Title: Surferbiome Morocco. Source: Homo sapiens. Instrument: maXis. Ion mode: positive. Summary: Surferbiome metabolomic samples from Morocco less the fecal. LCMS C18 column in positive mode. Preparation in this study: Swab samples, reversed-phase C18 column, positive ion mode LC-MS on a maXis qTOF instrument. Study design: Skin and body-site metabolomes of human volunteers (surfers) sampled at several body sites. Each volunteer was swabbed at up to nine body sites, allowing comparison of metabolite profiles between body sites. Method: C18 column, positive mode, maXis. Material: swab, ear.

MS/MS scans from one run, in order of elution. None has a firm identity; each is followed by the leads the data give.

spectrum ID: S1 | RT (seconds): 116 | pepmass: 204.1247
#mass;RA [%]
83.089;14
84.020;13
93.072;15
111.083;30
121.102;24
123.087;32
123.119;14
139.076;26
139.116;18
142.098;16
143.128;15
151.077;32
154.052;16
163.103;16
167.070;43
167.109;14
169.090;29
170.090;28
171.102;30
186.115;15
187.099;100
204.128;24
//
Composition C9H18NO4+; not identified further.

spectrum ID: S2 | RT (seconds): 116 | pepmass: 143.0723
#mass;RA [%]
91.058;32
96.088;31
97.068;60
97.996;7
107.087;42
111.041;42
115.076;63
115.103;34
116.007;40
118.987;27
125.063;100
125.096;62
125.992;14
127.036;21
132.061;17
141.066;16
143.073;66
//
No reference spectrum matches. No formula scored well. Precursor loses H2O to 125.063, CH2O2 to 97.068.

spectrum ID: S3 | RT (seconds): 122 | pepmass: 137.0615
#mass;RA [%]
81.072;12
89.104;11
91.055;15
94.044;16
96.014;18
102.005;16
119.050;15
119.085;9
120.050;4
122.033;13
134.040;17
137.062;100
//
Tentative composition C8H9O2+.

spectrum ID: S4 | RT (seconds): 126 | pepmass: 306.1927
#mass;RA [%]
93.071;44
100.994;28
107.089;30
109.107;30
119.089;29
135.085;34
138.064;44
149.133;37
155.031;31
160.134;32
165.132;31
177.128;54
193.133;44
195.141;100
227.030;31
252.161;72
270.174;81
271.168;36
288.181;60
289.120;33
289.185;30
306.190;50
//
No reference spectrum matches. Formula candidates: C14H28NO6+ (52% of fragment height). Top candidate: [M+H]+ of C14H27NO6. Assuming C14H28NO6+: assigned ions: 288.181 C14H26NO5+, 270.174 C14H24NO4+, 252.161 C14H22NO3+, 195.141 C12H19O2+, 177.128 C12H17O+, 160.134 C8H18NO2+, 149.133 C11H17+, 93.071 C7H9+. Precursor loses H2O to 288.181, 2 H2O to 270.174, 3 H2O to 252.161, C6H10O4 to 160.134.

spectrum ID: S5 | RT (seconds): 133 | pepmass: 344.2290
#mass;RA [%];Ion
105.035;26;C7H5O+
125.059;10;
133.088;15;C6H13O3+
149.101;6;
153.054;20;C8H9O3+
154.063;7;
156.079;7;
163.077;100;C10H11O2+
164.082;13;
177.115;9;C8H17O4+
181.050;8;
181.081;8;
185.084;65;C9H13O4+
199.060;5;
211.077;7;
221.138;5;
239.151;7;C10H23O6+
283.171;8;
327.204;63;C14H31O8+ (loss of NH3)
328.205;9;
329.217;6;
344.227;10;precursor
//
Likely heptaethylene glycol, OCCOCCOCCOCCOCCOCCOCCO (C14H30O8, [M+NH4]+). This scan alone may not settle the call.
Chance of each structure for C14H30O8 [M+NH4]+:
- heptaethylene glycol, OCCOCCOCCOCCOCCOCCOCCO, p=0.86
- something else, p=0.14

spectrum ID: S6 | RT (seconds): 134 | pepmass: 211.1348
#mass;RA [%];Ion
95.050;15;C6H7O+
95.087;5;C7H11+
99.045;16;C5H7O2+
105.035;27;C7H5O+
109.065;5;C7H9O+
123.048;5;
125.061;5;C7H9O2+ (loss of C5H10O)
141.098;5;
146.039;6;
149.062;100;C9H9O2+ (loss of C3H10O)
150.065;7;
153.092;9;C9H13O2+ (loss of C3H6O)
159.084;5;
167.068;9;
169.093;5;
169.123;15;C10H17O2+ (loss of C2H2O)
175.112;7;C12H15O+ (loss of 2 H2O)
175.130;5;
177.090;5;
192.096;5;
193.126;8;C12H17O2+ (loss of H2O)
211.136;16;precursor
//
Likely formula C12H18O3 ([M+H]+, ion C12H19O3+).
Chance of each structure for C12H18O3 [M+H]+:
- CC(=O)C=CC1C2(C)CC(O)CC1(C)O2, p=0.10
- something else, p=0.90

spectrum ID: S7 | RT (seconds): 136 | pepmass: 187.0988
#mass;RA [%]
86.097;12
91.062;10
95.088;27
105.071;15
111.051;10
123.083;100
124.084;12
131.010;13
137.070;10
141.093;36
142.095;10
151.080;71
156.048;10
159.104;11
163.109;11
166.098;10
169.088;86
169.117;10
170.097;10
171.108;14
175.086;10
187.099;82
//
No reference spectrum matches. No formula scored well. Precursor loses H2O to 169.088, CO to 159.104, CH2O2 to 141.093, CH2O2 + H2O to 123.083. Fragments with one fitting formula: 95.088 C7H11+, 86.097 C5H12N+.

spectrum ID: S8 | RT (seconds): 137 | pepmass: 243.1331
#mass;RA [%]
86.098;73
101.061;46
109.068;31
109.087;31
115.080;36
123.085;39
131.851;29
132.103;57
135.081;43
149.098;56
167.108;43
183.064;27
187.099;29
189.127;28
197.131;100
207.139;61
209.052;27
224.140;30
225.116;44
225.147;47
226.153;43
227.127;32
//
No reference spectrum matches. No formula scored well. Fragments with one fitting formula: 86.098 C5H12N+.

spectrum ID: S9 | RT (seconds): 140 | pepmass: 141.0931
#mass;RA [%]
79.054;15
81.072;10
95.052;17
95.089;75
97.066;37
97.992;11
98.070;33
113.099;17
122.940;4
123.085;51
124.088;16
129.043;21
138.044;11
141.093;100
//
Composition C8H13O2+; not identified further. This scan alone may not settle the call.

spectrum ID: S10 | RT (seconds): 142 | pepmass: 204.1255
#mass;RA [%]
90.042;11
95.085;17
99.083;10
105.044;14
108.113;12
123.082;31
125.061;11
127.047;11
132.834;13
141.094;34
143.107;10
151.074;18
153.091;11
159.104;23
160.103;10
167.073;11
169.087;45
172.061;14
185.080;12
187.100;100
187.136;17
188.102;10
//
Tentative composition C9H18NO4+.

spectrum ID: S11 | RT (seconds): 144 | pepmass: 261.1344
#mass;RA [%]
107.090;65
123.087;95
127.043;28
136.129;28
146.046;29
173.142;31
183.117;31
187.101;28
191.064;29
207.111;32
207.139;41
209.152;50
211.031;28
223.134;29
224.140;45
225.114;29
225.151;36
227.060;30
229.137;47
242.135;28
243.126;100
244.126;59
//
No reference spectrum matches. No formula scored well. Precursor loses H2O to 243.126, 2 H2O to 225.114.

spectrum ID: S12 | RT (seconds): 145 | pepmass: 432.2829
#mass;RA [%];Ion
87.045;11;C4H7O2+
89.060;21;C4H9O2+
91.079;10;
99.045;10;C5H7O2+
115.046;10;
118.094;10;
133.086;44;C6H13O3+
134.090;10;
151.123;12;
176.150;11;
177.114;26;C8H17O4+
179.133;11;
195.094;10;
221.141;12;C10H21O5+
223.095;10;
272.128;12;
351.670;11;
415.255;100;C18H39O10+ (loss of NH3)
415.341;11;
416.259;28;
416.299;16;
432.284;55;precursor
//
Likely Nonaethylene glycol, OCCOCCOCCOCCOCCOCCOCCOCCOCCO (C18H38O10, [M+NH4]+). This scan alone may not settle the call.
Chance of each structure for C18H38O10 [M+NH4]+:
- Nonaethylene glycol, OCCOCCOCCOCCOCCOCCOCCOCCOCCO, p=0.77
- something else, p=0.23

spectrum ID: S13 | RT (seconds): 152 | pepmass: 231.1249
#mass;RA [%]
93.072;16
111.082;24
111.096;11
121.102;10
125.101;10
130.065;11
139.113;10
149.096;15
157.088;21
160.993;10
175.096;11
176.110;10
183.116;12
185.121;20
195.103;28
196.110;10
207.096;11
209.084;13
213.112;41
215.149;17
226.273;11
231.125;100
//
Tentative composition C11H19O5+.

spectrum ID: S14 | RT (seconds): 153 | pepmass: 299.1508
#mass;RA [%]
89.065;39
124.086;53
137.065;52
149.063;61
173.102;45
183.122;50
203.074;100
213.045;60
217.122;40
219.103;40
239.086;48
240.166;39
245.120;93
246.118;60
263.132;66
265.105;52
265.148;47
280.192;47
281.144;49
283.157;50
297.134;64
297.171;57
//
Tentative composition C15H23O6+. Some main peaks are unassigned, so the spectrum may be mixed.

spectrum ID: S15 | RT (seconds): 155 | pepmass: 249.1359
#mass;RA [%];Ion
76.042;8;
90.058;9;
95.052;9;
99.045;12;C5H7O2+
111.082;26;C7H11O+
131.913;9;
139.078;21;C8H11O2+
142.053;9;
153.096;13;
157.088;40;C8H13O3+ (loss of C3H8O3)
167.065;10;
167.108;16;C10H15O2+ (loss of CH6O4)
168.116;9;
175.098;16;C8H15O4+ (loss of C3H6O2)
176.103;10;
185.116;18;
213.113;100;C11H17O4+ (loss of 2 H2O)
213.150;9;
214.120;14;
231.125;68;C11H19O5+ (loss of H2O)
232.134;18;
233.140;9;
//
Tentatively the lipid MG 8:1;O2 (C11H20O6, [M+H]+). This scan alone may not settle the call.

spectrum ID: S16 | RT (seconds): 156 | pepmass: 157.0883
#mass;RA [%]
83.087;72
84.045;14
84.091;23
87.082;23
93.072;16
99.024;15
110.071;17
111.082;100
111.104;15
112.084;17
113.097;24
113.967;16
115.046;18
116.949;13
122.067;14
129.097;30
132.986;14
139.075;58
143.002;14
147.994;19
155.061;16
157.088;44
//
Tentative composition C8H13O3+.

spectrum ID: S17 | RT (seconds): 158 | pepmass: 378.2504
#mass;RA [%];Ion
85.065;20;C5H9O+
93.072;20;C7H9+
105.073;19;
109.067;29;C7H9O+
132.104;21;C6H14NO2+
139.115;21;
185.119;30;C10H17O3+
200.106;19;
231.175;32;C16H23O+
240.161;26;
249.189;51;C16H25O2+
250.189;22;
258.173;20;C13H24NO4+
282.179;21;
298.202;43;C16H28NO4+ (loss of C2H8O3)
306.204;36;
324.220;100;C18H30NO4+ (loss of 3 H2O)
325.220;23;
342.230;98;C18H32NO5+ (loss of 2 H2O)
343.235;23;
360.240;64;C18H34NO6+ (loss of H2O)
378.252;41;precursor
//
Tentative composition C18H36NO7+.

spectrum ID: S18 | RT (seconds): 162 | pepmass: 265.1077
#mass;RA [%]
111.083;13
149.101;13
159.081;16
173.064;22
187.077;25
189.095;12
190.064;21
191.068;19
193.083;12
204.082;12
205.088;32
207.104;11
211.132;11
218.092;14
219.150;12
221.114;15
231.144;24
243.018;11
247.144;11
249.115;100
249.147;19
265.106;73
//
Tentative composition C12H18NaO5+. This ion alone may not settle the call.

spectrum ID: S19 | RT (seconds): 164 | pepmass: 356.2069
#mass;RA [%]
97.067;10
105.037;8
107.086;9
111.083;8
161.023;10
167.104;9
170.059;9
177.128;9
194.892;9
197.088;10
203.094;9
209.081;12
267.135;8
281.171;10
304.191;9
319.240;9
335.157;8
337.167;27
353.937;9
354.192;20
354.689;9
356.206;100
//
Composition C16H31NNaO6+; not identified further. This ion alone may not settle the call.

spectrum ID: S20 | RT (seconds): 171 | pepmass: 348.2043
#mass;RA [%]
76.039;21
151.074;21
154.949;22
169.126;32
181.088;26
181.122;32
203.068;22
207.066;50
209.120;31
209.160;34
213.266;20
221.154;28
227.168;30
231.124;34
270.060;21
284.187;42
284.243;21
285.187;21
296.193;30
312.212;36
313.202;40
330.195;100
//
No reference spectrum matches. No formula scored well. Precursor loses H2O to 330.195, CH2O2 + H2O to 284.187. Fragments with one fitting formula: 76.039 C2H6NO2+.

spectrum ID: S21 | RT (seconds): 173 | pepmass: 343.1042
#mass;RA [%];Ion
85.030;4;C4H5O2+
103.074;4;
105.035;19;C7H5O+
140.076;4;
151.075;5;
163.077;52;C10H11O2+
177.096;6;
181.052;100;C9H9O4+
182.055;12;
183.052;5;C5H11O7+
184.089;4;
199.061;5;C9H11O5+
213.124;4;
240.164;6;
263.130;4;
283.077;5;
291.167;5;
307.188;6;
309.170;4;
323.196;5;
325.095;8;C15H17O8+ (loss of H2O)
341.198;7;
//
Tentative composition C15H19O9+.

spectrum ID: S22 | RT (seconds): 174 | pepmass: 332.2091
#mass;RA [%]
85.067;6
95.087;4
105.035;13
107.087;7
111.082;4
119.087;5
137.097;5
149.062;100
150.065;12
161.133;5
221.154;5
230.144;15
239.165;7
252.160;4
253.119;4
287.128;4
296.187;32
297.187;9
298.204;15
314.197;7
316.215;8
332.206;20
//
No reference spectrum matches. Formula candidates: C16H30NO6+ (81% of fragment height). Top candidate: [M+H]+ of C16H29NO6. Assuming C16H30NO6+: fragments: 314.197 C16H28NO5+, 296.187 C16H26NO4+, 252.160 C14H22NO3+, 239.165 C14H23O3+, 221.154 C14H21O2+, 161.133 C12H17+, 149.062 C9H9O2+, 137.097 C9H13O+, 119.087 C9H11+, 111.082 C7H11O+, 107.087 C8H11+, 105.035 C7H5O+, 95.087 C7H11+, 85.067 C5H9O+. Precursor loses 2 H2O to 296.187.
